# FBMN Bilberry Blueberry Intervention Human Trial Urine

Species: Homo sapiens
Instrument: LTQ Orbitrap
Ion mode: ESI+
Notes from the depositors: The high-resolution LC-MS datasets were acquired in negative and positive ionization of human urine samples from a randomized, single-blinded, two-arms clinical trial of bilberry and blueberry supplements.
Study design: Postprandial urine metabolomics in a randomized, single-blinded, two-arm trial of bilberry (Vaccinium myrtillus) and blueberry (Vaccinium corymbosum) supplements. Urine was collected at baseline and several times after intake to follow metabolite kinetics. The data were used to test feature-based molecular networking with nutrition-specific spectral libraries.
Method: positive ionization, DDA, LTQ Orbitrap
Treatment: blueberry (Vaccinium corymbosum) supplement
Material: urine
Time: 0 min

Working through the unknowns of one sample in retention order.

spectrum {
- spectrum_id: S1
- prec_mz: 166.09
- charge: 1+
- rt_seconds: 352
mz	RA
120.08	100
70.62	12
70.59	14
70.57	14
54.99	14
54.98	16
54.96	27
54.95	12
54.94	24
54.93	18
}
The ion is C9H12NO2+. A better scan would help confirm this.

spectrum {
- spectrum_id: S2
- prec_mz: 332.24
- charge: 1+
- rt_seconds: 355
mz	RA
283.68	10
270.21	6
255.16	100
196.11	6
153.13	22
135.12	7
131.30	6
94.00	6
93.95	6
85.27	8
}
The ion is C17H34NO5+. A better scan would help confirm this. Estimated probability 0.97.

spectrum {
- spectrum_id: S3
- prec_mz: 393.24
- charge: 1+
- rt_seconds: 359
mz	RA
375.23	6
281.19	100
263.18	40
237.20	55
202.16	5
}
Ion C21H33N2O5+, likely [M+H]+ of C21H32N2O5; structure open. Class: Benzene and substituted derivatives. A better scan would help confirm this. Estimated probability 0.87.
Ranked candidates for C21H32N2O5 [M+H]+: CC(C)CNCC(O)C(Cc1ccccc1)NC(=O)OC1COC2OCCC12: 41% | something else: 59%

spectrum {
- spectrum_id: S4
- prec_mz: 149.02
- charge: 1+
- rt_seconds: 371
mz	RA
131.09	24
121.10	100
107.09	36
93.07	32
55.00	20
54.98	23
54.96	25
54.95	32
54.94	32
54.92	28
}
The ion is C8H5O3+. A better scan would help confirm this.

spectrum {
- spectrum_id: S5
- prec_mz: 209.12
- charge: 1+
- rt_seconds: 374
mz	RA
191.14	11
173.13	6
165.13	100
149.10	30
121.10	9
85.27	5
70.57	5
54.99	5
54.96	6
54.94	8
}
The ion is C12H17O3+. A better scan would help confirm this. Estimated probability 0.90.

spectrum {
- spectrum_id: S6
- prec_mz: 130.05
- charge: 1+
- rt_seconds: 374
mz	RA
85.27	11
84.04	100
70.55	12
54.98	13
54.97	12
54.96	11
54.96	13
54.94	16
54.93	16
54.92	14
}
The ion is C5H8NO3+. A better scan would help confirm this.

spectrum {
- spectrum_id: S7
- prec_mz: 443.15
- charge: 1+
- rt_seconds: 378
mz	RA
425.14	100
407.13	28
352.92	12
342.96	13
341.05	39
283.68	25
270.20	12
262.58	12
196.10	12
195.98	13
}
Ion formula probably C20H27O11+. This ion alone may not settle the call.

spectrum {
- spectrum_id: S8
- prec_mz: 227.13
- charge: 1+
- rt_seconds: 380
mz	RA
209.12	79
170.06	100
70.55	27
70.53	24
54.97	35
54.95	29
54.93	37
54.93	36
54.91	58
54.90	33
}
The ion is C12H19O4+. A better scan would help confirm this.

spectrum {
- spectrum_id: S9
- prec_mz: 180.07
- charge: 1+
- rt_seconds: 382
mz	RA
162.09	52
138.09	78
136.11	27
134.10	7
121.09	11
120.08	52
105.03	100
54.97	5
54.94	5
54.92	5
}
[M+H]+ of C9H9NO3, probably Hippuric acid, O=C(O)CNC(=O)c1ccccc1. Class: Benzene and substituted derivatives. A better scan would help confirm this. Estimated probability 0.73.
Ranked candidates for C9H9NO3 [M+H]+: Hippuric acid, O=C(O)CNC(=O)c1ccccc1: 73% | something else: 27%

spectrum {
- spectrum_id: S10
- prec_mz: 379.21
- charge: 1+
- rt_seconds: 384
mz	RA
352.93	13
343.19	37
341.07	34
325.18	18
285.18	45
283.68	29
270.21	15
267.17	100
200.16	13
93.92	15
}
The ion is C21H31O6+. A better scan would help confirm this.

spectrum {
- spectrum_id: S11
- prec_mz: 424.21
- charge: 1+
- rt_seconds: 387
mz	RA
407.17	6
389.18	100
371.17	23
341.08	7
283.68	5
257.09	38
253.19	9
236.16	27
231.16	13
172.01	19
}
Ion C18H34NO10+, likely [M+NH4]+ of C18H30O10; structure open. A better scan would help confirm this. Estimated probability 0.83.

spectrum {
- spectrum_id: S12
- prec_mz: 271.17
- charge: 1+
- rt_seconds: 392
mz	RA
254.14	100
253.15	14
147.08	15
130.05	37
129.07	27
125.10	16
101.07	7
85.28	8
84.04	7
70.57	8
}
Ion C13H23N2O4+, likely [M+H]+ of C13H22N2O4; structure open. A better scan would help confirm this. Estimated probability 0.71.

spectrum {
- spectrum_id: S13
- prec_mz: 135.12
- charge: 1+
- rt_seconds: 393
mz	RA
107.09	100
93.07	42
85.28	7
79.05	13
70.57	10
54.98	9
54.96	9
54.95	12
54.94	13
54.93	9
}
The ion is C10H15+. A better scan would help confirm this. Estimated probability 0.98.

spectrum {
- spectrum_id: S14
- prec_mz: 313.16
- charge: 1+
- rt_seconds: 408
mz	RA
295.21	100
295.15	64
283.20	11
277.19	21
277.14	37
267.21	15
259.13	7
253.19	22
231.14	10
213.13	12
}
The ion is C16H25O6+. A better scan would help confirm this.

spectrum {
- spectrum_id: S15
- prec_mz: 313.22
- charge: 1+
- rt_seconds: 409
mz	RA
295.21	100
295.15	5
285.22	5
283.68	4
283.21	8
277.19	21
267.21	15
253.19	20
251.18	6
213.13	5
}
Ion C21H29O2+, likely [M+H]+ of C21H28O2; structure open. A better scan would help confirm this. Estimated probability 0.71.
Ranked candidates: CC(=O)C1CCC2C3=CC=C4CC(O)CCC4(C)C3=CCC12C as [M+H]+: 12% | dydrogesterone, CC(=O)C1CCC2C3C=CC4=CC(=O)CCC4(C)C3CCC12C as [M+H]+: 10% | 6beta-hydroxyprogesterone, CC(=O)C1CCC2C3CC(O)C4=CC(=O)CCC4(C)C3CCC12C as [M+H-H2O]+: 7% | something else: 71%

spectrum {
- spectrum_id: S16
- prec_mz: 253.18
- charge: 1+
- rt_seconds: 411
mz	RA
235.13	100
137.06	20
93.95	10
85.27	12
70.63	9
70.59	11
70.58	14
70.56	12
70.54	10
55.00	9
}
Ion formula probably C15H25O3+. A better scan would help confirm this.

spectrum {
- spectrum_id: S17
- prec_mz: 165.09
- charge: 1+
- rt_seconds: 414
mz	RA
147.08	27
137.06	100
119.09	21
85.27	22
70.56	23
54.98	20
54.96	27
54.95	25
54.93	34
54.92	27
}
The ion is C10H13O2+. A better scan would help confirm this.

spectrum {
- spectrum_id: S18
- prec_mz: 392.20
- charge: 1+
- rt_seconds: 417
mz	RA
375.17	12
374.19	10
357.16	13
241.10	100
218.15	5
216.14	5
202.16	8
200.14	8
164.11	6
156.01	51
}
Tentatively CC(C)CN(CC(O)C(N)Cc1ccccc1)S(=O)(=O)c1ccc(N)cc1 (C20H29N3O3S, [M+H]+). Class: Benzene and substituted derivatives. A better scan would help confirm this. Estimated probability 0.66.
Ranked candidates for C20H29N3O3S [M+H]+: CC(C)CN(CC(O)C(N)Cc1ccccc1)S(=O)(=O)c1ccc(N)cc1: 66% | something else: 34%

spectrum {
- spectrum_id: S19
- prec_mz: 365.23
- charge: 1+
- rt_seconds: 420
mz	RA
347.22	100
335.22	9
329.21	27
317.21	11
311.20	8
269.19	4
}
Ion formula probably C21H33O5+. A better scan would help confirm this. Estimated probability 0.80.
Ranked candidates for C21H32O5 [M+H]+: Tetrahydrocortisone, CC12CCC(O)CC1CCC1C2C(=O)CC2(C)C1CCC2(O)C(=O)CO: 24% | 5beta-dihydrocortisol, CC12CCC(=O)CC1CCC1C2C(O)CC2(C)C1CCC2(O)C(=O)CO: 6% | CC(=O)C1C(O)C(O)C2(O)C3CC=C4CC(O)CCC4(C)C3CCC12C: 4% | something else: 66%

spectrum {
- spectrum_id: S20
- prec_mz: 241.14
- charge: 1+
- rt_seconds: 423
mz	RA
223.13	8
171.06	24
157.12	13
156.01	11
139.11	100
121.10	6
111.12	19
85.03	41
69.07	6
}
Ion formula probably C13H21O4+. A better scan would help confirm this. Estimated probability 0.80.

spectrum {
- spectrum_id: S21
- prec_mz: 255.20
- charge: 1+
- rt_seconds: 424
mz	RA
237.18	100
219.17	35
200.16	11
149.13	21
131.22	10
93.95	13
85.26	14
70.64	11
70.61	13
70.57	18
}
Ion C15H27O3+, likely [M+H]+ of C15H26O3; structure open. A better scan would help confirm this. Estimated probability 0.72.

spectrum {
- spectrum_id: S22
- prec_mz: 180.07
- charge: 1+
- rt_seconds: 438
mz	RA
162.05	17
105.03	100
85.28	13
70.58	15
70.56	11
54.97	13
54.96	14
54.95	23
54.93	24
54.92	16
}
The ion is C9H10NO3+. A better scan would help confirm this.

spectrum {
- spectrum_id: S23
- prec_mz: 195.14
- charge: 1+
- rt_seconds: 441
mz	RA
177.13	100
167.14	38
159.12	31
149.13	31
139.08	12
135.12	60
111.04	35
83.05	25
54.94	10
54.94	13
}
Ion C12H19O2+, likely [M+H]+ of C12H18O2; structure open. A better scan would help confirm this. Estimated probability 0.77.

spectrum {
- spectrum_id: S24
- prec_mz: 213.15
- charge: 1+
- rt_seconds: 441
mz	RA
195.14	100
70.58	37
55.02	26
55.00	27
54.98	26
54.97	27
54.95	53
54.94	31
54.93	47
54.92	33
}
Ion formula probably C12H21O3+. A better scan would help confirm this.

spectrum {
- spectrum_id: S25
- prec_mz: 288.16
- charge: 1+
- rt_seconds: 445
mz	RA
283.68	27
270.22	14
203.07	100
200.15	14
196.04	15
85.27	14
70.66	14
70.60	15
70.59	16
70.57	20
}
Ion formula probably C17H22NO3+. This ion alone may not settle the call.

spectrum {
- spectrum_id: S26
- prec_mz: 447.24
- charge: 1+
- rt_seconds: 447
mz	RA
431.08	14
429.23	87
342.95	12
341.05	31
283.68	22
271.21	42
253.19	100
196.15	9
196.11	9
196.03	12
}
Ion C25H35O7+, likely [M+H]+ of C25H34O7; structure open. A better scan would help confirm this. Estimated probability 0.71.

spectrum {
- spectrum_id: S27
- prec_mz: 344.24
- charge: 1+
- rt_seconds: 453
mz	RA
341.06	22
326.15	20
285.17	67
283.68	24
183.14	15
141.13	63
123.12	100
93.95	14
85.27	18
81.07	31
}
Ion formula probably C18H34NO5+. A better scan would help confirm this. Estimated probability 0.86.

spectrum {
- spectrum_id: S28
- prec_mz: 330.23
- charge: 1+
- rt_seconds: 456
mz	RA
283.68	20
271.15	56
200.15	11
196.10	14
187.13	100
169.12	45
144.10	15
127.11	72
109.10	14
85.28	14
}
The ion is C17H32NO5+. A better scan would help confirm this. Estimated probability 0.94.

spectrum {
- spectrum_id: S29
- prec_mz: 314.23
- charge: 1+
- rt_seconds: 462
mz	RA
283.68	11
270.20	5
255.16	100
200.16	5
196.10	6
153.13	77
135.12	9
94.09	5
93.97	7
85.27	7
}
The ion is C17H32NO4+. A better scan would help confirm this. Estimated probability 0.95.

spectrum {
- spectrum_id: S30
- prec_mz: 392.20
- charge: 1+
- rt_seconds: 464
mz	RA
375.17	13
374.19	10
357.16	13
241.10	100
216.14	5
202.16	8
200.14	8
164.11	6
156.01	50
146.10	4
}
Tentatively CC(C)CN(CC(O)C(N)Cc1ccccc1)S(=O)(=O)c1ccc(N)cc1 (C20H29N3O3S, [M+H]+). Class: Benzene and substituted derivatives. A better scan would help confirm this. Estimated probability 0.66.
Ranked candidates for C20H29N3O3S [M+H]+: CC(C)CN(CC(O)C(N)Cc1ccccc1)S(=O)(=O)c1ccc(N)cc1: 66% | something else: 34%
